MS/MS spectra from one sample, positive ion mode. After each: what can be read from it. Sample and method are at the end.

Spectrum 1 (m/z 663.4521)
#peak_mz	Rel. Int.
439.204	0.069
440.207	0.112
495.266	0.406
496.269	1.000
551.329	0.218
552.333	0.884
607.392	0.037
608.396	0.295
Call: [M+H]+ of C42H63O4P, probably Tris(2,4-di-tert-butylphenyl)phosphate, CC(C)(C)c1ccc(OP(=O)(Oc2ccc(C(C)(C)C)cc2C(C)(C)C)Oc2ccc(C(C)(C)C)cc2C(C)(C)C)c(C(C)(C)C)c1. It comes off at 21.0 min.

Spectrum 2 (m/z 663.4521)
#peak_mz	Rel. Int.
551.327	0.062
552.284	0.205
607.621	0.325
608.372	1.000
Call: Ion formula C42H64O4P+; adduct and structure open. A better scan would help confirm this. Much of the strong signal is not assigned to this ion. It comes off at 21.0 min.

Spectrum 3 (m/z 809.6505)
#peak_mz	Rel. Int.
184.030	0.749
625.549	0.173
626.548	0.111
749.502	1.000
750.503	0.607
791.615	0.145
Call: Ion formula probably C47H90N2O6P+. A better scan would help confirm this. Much of the strong signal is not assigned to this ion. It comes off at 21.1 min.

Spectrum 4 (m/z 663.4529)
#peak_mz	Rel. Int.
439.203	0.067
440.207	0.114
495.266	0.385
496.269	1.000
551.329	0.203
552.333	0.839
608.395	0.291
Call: [M+H]+ of C42H63O4P, probably Tris(2,4-di-tert-butylphenyl)phosphate, CC(C)(C)c1ccc(OP(=O)(Oc2ccc(C(C)(C)C)cc2C(C)(C)C)Oc2ccc(C(C)(C)C)cc2C(C)(C)C)c(C(C)(C)C)c1. It comes off at 21.2 min.

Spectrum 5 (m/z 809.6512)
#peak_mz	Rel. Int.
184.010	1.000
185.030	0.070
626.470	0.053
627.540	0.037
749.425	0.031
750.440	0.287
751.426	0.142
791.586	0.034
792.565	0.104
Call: Ion formula probably C47H90N2O6P+. A better scan would help confirm this. It comes off at 21.2 min.

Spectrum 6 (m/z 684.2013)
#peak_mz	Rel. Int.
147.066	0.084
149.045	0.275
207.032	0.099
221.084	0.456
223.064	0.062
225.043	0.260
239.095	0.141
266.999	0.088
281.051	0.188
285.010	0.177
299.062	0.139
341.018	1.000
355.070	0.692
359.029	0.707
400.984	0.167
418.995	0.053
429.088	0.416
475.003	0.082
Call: Small ions: 149.045 C5H9O5+, 147.066 C6H11O4+. It comes off at 21.5 min.

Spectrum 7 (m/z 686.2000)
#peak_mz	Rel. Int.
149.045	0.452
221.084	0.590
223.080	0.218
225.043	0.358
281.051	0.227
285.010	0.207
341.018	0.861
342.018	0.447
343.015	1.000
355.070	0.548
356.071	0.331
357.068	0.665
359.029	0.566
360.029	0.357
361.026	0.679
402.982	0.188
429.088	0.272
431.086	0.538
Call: Small ions: 149.045 C5H9O5+. It comes off at 21.5 min.

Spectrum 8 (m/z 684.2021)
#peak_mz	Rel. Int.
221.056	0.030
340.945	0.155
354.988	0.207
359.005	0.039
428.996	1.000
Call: Likely siloxane background ion. A better scan would help confirm this. Estimated probability 0.93. It comes off at 21.7 min.

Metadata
Species: Homo sapiens
Mass spectrometer: LTQ Velos ETD
Study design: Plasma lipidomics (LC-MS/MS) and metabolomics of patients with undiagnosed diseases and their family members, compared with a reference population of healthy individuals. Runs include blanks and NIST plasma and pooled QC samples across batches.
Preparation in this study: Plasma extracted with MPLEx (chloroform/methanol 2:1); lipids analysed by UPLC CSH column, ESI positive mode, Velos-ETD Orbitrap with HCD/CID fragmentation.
Run details: material: blood plasma; clinical group: undiagnosed disease network participant (proband or relative); method: LC-MS/MS lipidomics, positive mode
Title: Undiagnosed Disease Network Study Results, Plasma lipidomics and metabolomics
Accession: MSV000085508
